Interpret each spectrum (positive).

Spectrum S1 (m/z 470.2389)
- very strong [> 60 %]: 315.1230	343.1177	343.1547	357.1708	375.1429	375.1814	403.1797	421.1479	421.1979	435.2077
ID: Ion formula C23H36NO9+; adduct and structure open. It comes off at 479 s.

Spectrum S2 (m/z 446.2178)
- very strong [> 60 %]: 152.1072 [C9H14NO+]	175.0755 [C11H11O2+]	378.1705 [C23H24NO4+ (CH8O3 lost)]
- strong [25–60 %]: 140.0707 [C7H10NO2+]	180.1020 [C10H14NO2+]	201.0548 [C12H9O3+]	206.1178 [C12H16NO2+]	227.0707 [C14H11O3+]	396.1818 [C23H26NO5+ (CH6O2 lost)]	428.2077 [C24H30NO6+ (H2O lost)]
ID: Ion formula C24H32NO7+; adduct and structure open. A better scan would help confirm this. It comes off at 479 s.

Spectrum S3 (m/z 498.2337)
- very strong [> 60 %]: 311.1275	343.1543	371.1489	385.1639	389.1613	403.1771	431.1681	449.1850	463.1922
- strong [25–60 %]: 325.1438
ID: Ion C24H36NO10+, likely [M+NH4]+ of C24H32O10; structure open. It comes off at 476 s.

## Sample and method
Source given for the study: environmental samples
Instrument: Q Exactive
Preparation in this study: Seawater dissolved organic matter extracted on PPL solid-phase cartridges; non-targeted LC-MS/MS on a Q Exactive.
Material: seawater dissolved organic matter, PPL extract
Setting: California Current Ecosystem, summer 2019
Extract: PPL solid-phase extraction
Dataset: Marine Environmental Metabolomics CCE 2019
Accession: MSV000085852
